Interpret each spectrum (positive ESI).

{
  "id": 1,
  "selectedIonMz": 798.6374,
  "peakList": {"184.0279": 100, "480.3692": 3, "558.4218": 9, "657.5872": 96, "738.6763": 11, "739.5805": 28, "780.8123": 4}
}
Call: Tentative composition C46H89NO7P+. A better scan would help confirm this. RT = 1389 s

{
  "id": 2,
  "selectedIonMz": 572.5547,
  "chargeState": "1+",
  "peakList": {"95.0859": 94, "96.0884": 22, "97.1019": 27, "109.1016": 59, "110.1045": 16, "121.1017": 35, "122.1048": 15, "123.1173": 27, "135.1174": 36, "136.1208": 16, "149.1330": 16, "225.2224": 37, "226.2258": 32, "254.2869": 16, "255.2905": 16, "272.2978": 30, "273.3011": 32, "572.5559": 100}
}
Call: Low-mass fragments fit 149.1330 C11H17+, 135.1174 C10H15+, 123.1173 C9H15+, 121.1017 C9H13+, 109.1016 C8H13+, 97.1019 C7H13+, 95.0859 C7H11+. Formula: undetermined. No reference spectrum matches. RT = 1376 s

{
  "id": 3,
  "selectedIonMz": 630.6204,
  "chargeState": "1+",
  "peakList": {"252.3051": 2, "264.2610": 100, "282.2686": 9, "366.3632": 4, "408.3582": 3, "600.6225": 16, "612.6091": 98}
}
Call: Tentative composition C42H80NO2+. A better scan would help confirm this. RT = 1420 s

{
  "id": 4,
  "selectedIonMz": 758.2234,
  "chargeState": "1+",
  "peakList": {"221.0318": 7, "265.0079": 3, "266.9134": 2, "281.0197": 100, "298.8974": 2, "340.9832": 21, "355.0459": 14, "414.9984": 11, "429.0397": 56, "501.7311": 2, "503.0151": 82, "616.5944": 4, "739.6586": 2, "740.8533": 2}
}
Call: Reads as siloxane background ion. A better scan would help confirm this. RT = 1375 s

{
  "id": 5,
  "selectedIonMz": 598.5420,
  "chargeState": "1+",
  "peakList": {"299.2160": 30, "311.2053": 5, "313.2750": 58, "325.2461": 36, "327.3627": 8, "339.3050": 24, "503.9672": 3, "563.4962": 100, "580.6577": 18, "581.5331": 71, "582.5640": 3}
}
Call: Likely formula C36H68O5 ([M+NH4]+, ion C36H72NO5+). RT = 1379 s

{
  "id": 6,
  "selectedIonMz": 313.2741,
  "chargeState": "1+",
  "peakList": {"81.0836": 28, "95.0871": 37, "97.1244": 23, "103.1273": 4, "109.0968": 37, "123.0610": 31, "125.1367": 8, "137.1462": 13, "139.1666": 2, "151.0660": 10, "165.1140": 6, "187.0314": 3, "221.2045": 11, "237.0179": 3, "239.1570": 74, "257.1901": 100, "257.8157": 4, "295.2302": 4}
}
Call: Tentative composition C19H37O3+. A better scan would help confirm this. Some main peaks are unassigned, so the spectrum may be mixed. RT = 1414 s

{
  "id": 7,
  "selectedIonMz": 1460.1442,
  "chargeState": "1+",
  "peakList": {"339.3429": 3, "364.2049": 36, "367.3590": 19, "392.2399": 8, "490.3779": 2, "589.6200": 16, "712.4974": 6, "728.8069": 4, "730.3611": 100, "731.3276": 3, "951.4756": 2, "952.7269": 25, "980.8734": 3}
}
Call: Composition C82H161N2O14P2+; not identified further. Another ion of the same compound would help confirm this. Some main peaks are unassigned, so the spectrum may be mixed. RT = 1391 s

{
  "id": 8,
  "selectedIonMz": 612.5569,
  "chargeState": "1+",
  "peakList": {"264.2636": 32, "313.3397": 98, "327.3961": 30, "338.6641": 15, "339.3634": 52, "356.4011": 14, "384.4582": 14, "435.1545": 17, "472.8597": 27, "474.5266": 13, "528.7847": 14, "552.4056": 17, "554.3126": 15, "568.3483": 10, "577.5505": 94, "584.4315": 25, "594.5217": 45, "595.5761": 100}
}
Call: Tentative composition C37H74NO5+. Some main peaks are unassigned, so the spectrum may be mixed. RT = 1415 s

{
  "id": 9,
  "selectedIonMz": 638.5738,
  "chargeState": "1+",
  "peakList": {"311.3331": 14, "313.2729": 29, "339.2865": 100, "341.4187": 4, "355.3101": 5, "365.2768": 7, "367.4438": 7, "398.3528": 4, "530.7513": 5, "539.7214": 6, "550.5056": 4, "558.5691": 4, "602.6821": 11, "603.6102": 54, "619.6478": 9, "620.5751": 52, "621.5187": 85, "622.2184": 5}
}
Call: Tentative composition C39H76NO5+. RT = 1420 s

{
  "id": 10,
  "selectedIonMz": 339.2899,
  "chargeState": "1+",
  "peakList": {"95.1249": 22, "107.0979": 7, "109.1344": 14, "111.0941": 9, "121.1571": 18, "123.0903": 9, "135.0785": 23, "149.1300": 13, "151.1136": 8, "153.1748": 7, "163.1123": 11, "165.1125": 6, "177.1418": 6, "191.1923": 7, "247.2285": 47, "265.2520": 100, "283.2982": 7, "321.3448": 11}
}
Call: Tentative composition C21H39O3+. A better scan would help confirm this. RT = 1409 s

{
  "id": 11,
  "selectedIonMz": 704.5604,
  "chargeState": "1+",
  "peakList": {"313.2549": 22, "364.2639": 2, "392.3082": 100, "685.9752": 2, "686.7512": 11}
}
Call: Tentative composition C39H79NO7P+. Class: Glycerophospholipids. A better scan would help confirm this. RT = 1391 s.
Peaks:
- 313.2549 C22H33O+

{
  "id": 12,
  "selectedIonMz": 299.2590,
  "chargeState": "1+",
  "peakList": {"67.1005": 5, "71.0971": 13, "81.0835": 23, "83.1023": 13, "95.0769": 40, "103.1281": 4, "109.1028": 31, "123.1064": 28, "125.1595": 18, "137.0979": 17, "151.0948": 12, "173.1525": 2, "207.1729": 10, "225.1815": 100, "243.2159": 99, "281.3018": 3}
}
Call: Tentative composition C18H35O3+. A better scan would help confirm this. Some main peaks are unassigned, so the spectrum may be mixed. RT = 1374 s

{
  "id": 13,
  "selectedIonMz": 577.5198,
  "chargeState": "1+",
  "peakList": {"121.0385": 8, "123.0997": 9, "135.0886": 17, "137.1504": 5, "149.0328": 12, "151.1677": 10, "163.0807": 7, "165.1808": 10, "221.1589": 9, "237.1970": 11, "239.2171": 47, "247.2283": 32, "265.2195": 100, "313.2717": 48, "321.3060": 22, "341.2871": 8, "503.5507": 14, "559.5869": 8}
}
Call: Tentative composition C37H69O4+. A better scan would help confirm this. Some main peaks are unassigned, so the spectrum may be mixed. RT = 1415 s

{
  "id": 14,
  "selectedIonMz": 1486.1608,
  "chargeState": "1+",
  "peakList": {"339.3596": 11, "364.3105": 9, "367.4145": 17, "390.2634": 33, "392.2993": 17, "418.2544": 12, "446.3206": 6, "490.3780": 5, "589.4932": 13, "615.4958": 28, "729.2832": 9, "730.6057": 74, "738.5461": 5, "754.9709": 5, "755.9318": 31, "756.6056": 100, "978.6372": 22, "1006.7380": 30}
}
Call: Tentative composition C82H164N2NaO14P2+. Another ion of the same compound would help confirm this. Some main peaks are unassigned, so the spectrum may be mixed. RT = 1393 s

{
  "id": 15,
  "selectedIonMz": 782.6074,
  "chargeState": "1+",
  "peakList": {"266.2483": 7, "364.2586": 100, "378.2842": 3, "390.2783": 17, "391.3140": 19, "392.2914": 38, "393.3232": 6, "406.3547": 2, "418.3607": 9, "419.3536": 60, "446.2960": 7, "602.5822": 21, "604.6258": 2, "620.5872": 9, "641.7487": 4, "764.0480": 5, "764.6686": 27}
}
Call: Tentative composition C45H85NO7P+. RT = 1414 s

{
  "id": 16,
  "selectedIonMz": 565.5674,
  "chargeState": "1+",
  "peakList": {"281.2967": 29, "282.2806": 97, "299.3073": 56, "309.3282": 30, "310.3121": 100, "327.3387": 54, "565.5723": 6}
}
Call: Likely N-[2-(hexadecanoylamino)ethyl]octadecanamide, CCCCCCCCCCCCCCCCCC(=O)NCCNC(=O)CCCCCCCCCCCCCCC or a close isomer (C36H72N2O2, [M+H]+). Class: Fatty Acyls. RT = 1382 s.
Chance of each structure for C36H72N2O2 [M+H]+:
- N-[2-(hexadecanoylamino)ethyl]octadecanamide, CCCCCCCCCCCCCCCCCC(=O)NCCNC(=O)CCCCCCCCCCCCCCC (73%)
- not listed (27%)
Peaks:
- 281.2967 C18H37N2+
- 282.2806 C18H36NO+
- 299.3073 C18H39N2O+
- 309.3282 C20H41N2+
- 310.3121 C20H40NO+
- 327.3387 C20H43N2O+
- 565.5723 C36H73N2O2+ precursor

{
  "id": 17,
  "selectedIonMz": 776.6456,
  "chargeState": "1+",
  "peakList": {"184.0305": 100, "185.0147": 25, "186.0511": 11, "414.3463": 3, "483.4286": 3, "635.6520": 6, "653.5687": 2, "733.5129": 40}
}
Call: Tentative composition C44H89NO7P+. What was isolated is the M+2 isotope of that ion. RT = 1383 s

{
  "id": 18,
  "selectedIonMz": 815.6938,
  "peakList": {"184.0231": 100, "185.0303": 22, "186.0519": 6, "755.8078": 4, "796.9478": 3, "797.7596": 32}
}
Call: Tentative composition C47H94N2O6P+. What was isolated is the M+2 isotope of that ion. RT = 1421 s

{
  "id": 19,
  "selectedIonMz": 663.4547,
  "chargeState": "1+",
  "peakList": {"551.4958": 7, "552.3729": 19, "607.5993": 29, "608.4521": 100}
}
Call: Composition C42H64O4P+; not identified further. A better scan would help confirm this. Some main peaks are unassigned, so the spectrum may be mixed. RT = 1397 s

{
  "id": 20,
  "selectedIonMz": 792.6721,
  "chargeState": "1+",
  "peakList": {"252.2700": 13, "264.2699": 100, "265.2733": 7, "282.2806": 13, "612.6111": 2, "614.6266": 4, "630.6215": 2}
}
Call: Likely the lipid HexCer 42:2;O2 (C48H91NO8, [M+H-H2O]+). RT = 1418 s.
Peaks:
- 252.2700 C17H34N+
- 264.2699 C18H34N+
- 282.2806 C18H36NO+
- 614.6266 C42H80NO+

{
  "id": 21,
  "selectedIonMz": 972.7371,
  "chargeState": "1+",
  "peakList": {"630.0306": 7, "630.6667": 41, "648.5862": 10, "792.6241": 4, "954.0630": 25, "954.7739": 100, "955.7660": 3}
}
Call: Composition C54H102NO13+; not identified further. A better scan would help confirm this. Some main peaks are unassigned, so the spectrum may be mixed. RT = 1395 s

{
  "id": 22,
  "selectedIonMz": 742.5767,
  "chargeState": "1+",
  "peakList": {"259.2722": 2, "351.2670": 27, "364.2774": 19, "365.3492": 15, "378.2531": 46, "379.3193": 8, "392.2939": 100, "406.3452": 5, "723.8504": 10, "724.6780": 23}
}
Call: Likely the lipid PC O-34:3 (C42H80NO7P, [M+H]+). RT = 1388 s.
Peaks:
- 351.2670 C18H40O4P+
- 392.2939 C20H43NO4P+
- 406.3452 C22H49NO3P+

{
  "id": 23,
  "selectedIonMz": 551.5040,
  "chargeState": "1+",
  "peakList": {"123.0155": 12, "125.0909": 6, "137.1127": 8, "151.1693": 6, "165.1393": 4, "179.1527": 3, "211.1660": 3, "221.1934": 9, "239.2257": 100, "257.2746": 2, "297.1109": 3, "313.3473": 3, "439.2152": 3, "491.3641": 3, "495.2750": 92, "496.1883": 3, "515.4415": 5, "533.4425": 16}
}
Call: Composition C35H67O4+; not identified further. A better scan would help confirm this. Some main peaks are unassigned, so the spectrum may be mixed. RT = 1413 s

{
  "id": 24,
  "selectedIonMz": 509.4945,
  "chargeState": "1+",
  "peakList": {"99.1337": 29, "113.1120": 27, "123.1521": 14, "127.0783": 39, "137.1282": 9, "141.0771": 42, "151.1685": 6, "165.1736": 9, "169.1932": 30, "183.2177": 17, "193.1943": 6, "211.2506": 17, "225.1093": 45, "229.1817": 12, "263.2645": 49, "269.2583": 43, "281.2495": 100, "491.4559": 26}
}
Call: Tentative composition C33H65O3+. Some main peaks are unassigned, so the spectrum may be mixed. RT = 1403 s

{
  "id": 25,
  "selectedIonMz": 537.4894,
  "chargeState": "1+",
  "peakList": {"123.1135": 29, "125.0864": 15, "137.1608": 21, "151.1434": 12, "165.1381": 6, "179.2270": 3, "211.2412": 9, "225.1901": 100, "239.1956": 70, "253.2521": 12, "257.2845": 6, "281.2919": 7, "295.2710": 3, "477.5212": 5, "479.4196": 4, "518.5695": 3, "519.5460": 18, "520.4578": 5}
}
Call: Composition C34H65O4+; not identified further. A better scan would help confirm this. Some main peaks are unassigned, so the spectrum may be mixed. RT = 1374 s

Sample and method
Organism: Homo sapiens
Acquired on: LTQ Orbitrap Velos
Material: cells
Strain: HEK293T-ACE2
Treatment: mock infection
Time: 24 h
Dataset: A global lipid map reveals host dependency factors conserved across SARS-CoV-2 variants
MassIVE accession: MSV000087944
